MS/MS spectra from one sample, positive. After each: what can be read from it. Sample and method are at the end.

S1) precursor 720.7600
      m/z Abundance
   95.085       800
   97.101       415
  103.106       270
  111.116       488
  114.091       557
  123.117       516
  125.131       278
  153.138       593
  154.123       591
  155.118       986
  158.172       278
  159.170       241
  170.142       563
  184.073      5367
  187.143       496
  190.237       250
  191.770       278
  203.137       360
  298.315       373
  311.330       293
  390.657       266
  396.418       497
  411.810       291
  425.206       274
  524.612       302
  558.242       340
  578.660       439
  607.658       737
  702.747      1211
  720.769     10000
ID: Neutral losses: H2O to 702.747. Low-mass fragments fit 154.123 C9H16NO+, 153.138 C9H17N2+, 125.131 C9H17+, 123.117 C9H15+, 111.116 C8H15+, 97.101 C7H13+, 95.085 C7H11+. Elutes at 70.3 min.

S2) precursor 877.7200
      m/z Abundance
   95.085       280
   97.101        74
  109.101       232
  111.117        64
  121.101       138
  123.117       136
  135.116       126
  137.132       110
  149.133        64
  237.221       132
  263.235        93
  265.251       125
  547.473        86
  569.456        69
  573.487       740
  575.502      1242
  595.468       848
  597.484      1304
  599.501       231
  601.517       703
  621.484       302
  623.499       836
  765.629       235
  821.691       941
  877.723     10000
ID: Ion C55H98NaO6+, likely [M+Na]+ of C55H98O6; structure open. Class: Glycerolipids. This scan alone may not settle the call. Confidence 0.85. Elutes at 70.2 min.
Fragment ions: 877.723 = C55H98NaO6+ precursor; 821.691 = C52H94NaO5+; 621.484 = C39H66NaO4+; 547.473 = C35H63O4+; 237.221 = C16H29O+; 149.133 = C11H17+; 137.132 = C10H17+; 135.116 = C10H15+; 123.117 = C9H15+; 121.101 = C9H13+; 111.117 = C8H15+; 109.101 = C8H13+; 97.101 = C7H13+; 95.085 = C7H11+

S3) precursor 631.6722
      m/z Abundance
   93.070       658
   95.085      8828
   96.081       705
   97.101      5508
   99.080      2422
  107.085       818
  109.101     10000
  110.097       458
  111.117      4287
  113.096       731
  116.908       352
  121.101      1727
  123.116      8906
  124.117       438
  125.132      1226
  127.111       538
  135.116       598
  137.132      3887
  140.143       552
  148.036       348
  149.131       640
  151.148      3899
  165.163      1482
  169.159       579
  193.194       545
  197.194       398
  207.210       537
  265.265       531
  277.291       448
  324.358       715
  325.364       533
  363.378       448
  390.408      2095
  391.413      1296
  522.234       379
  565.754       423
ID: Ion formula probably C44H87O+. Confidence 0.59. Elutes at 70.4 min.
Fragment ions: 207.210 = C15H27+; 193.194 = C14H25+; 169.159 = C11H21O+; 165.163 = C12H21+; 151.148 = C11H19+; 149.131 = C11H17+; 137.132 = C10H17+; 135.116 = C10H15+; 127.111 = C8H15O+; 125.132 = C9H17+; 123.116 = C9H15+; 121.101 = C9H13+; 113.096 = C7H13O+; 111.117 = C8H15+; 109.101 = C8H13+; 107.085 = C8H11+; 99.080 = C6H11O+; 97.101 = C7H13+; 95.085 = C7H11+; 93.070 = C7H9+

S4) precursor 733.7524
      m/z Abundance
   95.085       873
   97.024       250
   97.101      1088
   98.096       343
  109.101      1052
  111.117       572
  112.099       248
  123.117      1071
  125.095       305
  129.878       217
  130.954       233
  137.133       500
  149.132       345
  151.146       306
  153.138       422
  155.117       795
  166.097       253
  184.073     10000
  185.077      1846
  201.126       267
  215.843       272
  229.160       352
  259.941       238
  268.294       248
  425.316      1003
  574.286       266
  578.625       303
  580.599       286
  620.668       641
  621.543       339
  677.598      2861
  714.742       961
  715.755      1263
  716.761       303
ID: Low-mass fragments fit 137.133 C10H17+, 123.117 C9H15+, 111.117 C8H15+, 109.101 C8H13+, 97.101 C7H13+, 95.085 C7H11+. Elutes at 70.2 min.

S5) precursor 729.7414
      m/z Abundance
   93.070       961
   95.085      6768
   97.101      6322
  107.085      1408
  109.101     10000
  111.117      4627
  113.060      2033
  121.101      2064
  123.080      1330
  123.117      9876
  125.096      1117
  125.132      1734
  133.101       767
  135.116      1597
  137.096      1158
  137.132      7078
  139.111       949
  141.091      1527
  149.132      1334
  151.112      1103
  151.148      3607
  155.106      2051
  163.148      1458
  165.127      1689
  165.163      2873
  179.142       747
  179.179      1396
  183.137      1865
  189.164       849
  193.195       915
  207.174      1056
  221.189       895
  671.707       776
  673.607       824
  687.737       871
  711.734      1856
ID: Neutral losses: H2O to 711.734. Formula candidates: C50H97O2+, score 0.75. If right, neutral C50H96O2, [M+H]+. If C50H97O2+: peaks explained: 711.734 C50H95O+, 687.737 C48H95O+, 671.707 C47H91O+, 221.189 C15H25O+, 207.174 C14H23O+, 193.195 C14H25+, 189.164 C14H21+, 183.137 C11H19O2+, 179.179 C13H23+, 179.142 C12H19O+, 165.163 C12H21+, 165.127 C11H17O+, 163.148 C12H19+, 155.106 C9H15O2+, 151.148 C11H19+, 151.112 C10H15O+, 149.132 C11H17+, 141.091 C8H13O2+, 139.111 C9H15O+, 137.132 C10H17+, 137.096 C9H13O+, 135.116 C10H15+, 133.101 C10H13+, 125.132 C9H17+, 125.096 C8H13O+, 123.117 C9H15+, 123.080 C8H11O+, 121.101 C9H13+, 113.060 C6H9O2+, 111.117 C8H15+, 109.101 C8H13+, 107.085 C8H11+, 97.101 C7H13+, 95.085 C7H11+, 93.070 C7H9+. Elutes at 70.0 min.

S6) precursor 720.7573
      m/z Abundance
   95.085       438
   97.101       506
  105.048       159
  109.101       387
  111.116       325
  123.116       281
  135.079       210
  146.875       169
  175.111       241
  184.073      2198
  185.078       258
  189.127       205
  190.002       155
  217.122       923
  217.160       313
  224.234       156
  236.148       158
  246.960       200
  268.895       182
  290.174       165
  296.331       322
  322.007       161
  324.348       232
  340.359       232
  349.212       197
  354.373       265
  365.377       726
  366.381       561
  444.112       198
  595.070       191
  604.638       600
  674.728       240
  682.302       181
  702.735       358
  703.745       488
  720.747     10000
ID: Low-mass fragments fit 123.116 C9H15+, 111.116 C8H15+, 109.101 C8H13+, 97.101 C7H13+, 95.085 C7H11+. Elutes at 70.0 min.

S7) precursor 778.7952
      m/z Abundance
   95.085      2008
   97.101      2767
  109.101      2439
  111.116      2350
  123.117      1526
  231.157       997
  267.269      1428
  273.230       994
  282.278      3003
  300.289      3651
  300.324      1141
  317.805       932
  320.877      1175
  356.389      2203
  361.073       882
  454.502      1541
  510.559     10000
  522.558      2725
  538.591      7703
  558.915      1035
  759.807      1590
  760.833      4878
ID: Low-mass fragments fit 123.117 C9H15+, 111.116 C8H15+, 109.101 C8H13+, 97.101 C7H13+, 95.085 C7H11+. Elutes at 70.1 min.

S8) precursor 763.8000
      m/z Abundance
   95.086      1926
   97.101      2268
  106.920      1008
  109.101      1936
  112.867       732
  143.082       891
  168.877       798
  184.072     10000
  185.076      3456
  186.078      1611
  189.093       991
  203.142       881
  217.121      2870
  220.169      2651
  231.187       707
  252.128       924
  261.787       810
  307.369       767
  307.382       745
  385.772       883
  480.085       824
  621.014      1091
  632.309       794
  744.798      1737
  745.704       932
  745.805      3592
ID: Low-mass fragments fit 109.101 C8H13+, 97.101 C7H13+, 95.086 C7H11+. Elutes at 70.1 min.

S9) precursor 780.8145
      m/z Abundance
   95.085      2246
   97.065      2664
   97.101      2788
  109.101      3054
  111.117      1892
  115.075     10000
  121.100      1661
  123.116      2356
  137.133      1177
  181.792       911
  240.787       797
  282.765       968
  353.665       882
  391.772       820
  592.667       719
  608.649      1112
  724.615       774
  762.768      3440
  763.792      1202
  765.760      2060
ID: Neutral losses: NH3 to 763.792. Low-mass fragments fit 137.133 C10H17+, 123.116 C9H15+, 121.100 C9H13+, 111.117 C8H15+, 109.101 C8H13+, 97.101 C7H13+, 95.085 C7H11+. Elutes at 70.5 min.

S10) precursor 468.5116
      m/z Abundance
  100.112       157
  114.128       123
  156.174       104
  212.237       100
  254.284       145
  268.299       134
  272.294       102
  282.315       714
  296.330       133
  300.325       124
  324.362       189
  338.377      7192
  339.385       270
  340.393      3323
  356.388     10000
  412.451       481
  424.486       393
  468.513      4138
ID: Ion C31H66NO+, likely [M]+ of C31H66NO; structure open. Confidence 0.85. Elutes at 70.2 min.
Fragment ions: 468.513 = C31H66NO+ precursor; 412.451 = C27H58NO+; 356.388 = C23H50NO+; 340.393 = C23H50N+; 338.377 = C23H48N+; 282.315 = C19H40N+

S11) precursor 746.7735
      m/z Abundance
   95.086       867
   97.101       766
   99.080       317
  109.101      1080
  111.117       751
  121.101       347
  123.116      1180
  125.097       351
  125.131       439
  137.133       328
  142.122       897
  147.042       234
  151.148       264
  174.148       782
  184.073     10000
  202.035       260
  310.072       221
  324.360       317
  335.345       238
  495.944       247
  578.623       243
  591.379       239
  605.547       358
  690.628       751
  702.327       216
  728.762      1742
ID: Neutral losses: H2O to 728.762. Low-mass fragments fit 123.116 C9H15+, 111.117 C8H15+, 109.101 C8H13+, 97.101 C7H13+, 95.086 C7H11+. Elutes at 70.1 min.

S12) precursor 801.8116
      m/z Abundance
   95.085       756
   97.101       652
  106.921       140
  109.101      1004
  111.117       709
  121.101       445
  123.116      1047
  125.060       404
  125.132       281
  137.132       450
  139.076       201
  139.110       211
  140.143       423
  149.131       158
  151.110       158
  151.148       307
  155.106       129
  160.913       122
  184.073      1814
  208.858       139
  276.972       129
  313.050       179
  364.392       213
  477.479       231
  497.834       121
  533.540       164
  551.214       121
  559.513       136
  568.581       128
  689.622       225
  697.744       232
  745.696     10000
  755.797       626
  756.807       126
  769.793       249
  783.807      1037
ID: Low-mass fragments fit 123.116 C9H15+, 111.117 C8H15+, 109.101 C8H13+, 97.101 C7H13+, 95.085 C7H11+. Elutes at 70.4 min.

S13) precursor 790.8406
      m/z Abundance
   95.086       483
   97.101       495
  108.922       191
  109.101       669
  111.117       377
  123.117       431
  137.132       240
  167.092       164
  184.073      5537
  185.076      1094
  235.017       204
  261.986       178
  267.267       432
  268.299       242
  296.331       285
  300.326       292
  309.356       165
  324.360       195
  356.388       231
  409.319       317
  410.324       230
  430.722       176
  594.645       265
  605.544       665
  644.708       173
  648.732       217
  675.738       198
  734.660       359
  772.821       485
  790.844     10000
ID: Low-mass fragments fit 123.117 C9H15+, 111.117 C8H15+, 109.101 C8H13+, 97.101 C7H13+, 95.086 C7H11+. Elutes at 70.0 min.

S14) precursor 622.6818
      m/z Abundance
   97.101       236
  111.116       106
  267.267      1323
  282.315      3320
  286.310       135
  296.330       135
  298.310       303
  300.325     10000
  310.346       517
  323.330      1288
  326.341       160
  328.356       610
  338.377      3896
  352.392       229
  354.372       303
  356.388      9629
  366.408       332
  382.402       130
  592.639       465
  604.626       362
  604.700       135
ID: Likely inorganic or metal-containing ion. This scan alone may not settle the call. Confidence 0.78. Elutes at 70.0 min.

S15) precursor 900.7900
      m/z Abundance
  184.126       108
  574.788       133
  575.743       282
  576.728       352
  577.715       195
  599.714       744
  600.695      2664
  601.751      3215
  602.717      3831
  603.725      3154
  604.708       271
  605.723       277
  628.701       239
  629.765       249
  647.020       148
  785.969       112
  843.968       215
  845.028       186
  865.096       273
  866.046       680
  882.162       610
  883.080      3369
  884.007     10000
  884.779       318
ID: Ion formula probably C57H104NO6+. What was isolated is the M+2 isotope of that ion. Elutes at 70.3 min.

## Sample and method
Organism: Homo sapiens
MS platform: LTQ Orbitrap Velos
Preparation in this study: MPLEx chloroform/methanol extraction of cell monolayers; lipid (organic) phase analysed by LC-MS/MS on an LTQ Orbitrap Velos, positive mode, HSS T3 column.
Time: 24 h
Method: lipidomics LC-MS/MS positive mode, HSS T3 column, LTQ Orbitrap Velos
Material: primary human airway epithelial cells
Treatment: icMERS-CoV infection
Title: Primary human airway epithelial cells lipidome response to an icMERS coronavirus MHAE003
